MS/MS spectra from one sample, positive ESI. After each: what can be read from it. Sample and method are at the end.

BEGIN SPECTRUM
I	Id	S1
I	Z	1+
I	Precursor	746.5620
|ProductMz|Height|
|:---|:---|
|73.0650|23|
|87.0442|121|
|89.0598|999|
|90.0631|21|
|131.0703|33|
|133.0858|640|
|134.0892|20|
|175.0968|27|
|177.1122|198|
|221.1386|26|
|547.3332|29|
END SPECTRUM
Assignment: Tentative composition C37H80NO13+. Likely class: Organooxygen compounds. Confidence 0.66. RT = 7.2 min.
Chance of each structure for C37H76O13 [M+NH4]+: CCCCCCCCCCCCCOCCOCCOCCOCCOCCOCCOCCOCCOCCOCCOCCOCCO 0.16 | CCCCCCCCCCCC(C)OCCOCCOCCOCCOCCOCCOCCOCCOCCOCCOCCOCCO (in silico) 0.06 | none of these 0.78

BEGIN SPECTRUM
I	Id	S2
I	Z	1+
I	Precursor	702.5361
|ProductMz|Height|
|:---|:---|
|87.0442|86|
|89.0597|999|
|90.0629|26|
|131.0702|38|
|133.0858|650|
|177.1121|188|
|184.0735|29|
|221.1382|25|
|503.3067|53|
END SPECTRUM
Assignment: Tentative composition C35H76NO12+. Confidence 0.58. RT = 7.3 min.
Chance of each structure for C35H72O12 [M+NH4]+: CCCCCCCCCCCCCOCCOCCOCCOCCOCCOCCOCCOCCOCCOCCOCCO 0.41 | none of these 0.59

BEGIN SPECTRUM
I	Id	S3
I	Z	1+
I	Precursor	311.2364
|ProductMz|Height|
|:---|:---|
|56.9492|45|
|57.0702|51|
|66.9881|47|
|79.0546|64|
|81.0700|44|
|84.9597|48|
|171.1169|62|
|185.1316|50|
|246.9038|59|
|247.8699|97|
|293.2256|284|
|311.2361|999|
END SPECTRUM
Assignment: Tentative composition C22H31O+. Confidence 0.82. RT = 7.3 min.
Chance of each structure: CC12CCC(O)CC1CCC1C2CCC23CC=CC(=O)C2CCC13 as [M+H-H2O]+ 0.12 | CC12CCC(O)CC1CCC1C2CCC23C=CC(=O)CC2CCC13 as [M+H-H2O]+ 0.06 | CC1(CO)C2C3CCC4C3C3C2C2C1C1CCC5C1C2C3(C)C45 as [M+H]+ 0.04 | none of these 0.78

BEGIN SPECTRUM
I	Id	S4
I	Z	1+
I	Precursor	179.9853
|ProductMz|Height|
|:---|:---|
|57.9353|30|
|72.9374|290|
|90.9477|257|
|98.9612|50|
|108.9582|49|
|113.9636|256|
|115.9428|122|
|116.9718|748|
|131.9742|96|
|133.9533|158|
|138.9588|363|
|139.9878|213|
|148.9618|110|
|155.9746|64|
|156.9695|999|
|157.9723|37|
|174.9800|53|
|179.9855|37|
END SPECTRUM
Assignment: Reads as iron adduct ion (FeC5H6N3O+). Confidence 0.97. RT = 7.3 min

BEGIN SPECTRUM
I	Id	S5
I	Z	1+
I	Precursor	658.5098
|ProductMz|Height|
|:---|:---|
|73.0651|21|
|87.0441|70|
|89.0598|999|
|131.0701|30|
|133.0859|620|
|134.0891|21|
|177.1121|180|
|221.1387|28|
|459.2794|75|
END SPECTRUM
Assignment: Ion C33H72NO11+, likely [M+NH4]+ of C33H68O11; structure open. Confidence 0.78. RT = 7.3 min.
Chance of each structure for C33H68O11 [M+NH4]+: C13-Alcohol-10-ethoxylate, CCCCCCCCCCCCCOCCOCCOCCOCCOCCOCCOCCOCCOCCOCCO 0.23 | CCCCCCCCCCCC(C)OCCOCCOCCOCCOCCOCCOCCOCCOCCOCCO 0.20 | CC(C)CCCCCCCCCCOCCOCCOCCOCCOCCOCCOCCOCCOCCOCCO 0.05 | none of these 0.52

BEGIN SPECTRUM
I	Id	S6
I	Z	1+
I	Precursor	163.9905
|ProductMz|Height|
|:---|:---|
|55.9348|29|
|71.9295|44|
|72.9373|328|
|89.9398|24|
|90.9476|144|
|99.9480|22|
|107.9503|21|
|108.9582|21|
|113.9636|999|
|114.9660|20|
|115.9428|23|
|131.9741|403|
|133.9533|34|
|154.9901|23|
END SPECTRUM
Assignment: Reads as inorganic or metal-containing ion. Confidence 0.80. RT = 7.3 min

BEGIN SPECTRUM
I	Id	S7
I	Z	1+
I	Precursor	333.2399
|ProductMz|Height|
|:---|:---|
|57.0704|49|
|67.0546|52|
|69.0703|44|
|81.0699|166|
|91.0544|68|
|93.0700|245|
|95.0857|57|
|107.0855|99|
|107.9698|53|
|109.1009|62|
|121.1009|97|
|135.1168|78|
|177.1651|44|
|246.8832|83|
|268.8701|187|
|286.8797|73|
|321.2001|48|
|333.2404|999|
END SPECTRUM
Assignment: Tentative composition C19H34NaO3+. Another ion of the same compound would help confirm this. Confidence 0.83. RT = 7.3 min

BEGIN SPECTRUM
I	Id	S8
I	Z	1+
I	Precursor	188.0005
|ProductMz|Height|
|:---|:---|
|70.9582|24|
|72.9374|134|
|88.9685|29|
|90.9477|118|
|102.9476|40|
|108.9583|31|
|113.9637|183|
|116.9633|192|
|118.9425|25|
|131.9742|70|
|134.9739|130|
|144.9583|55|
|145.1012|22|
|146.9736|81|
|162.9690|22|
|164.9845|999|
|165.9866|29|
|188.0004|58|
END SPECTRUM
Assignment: Reads as inorganic or metal-containing ion. Confidence 0.80. RT = 7.3 min

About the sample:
Source: Mus musculus
Acquired on: Q Exactive
Sex: female
Material: uterus
Extract: methanol-water (1:1)
Method: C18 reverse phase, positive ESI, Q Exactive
Dataset: ABX 3D Mouse Plates 17-21
Keywords: Antibiotics, mouse models
MassIVE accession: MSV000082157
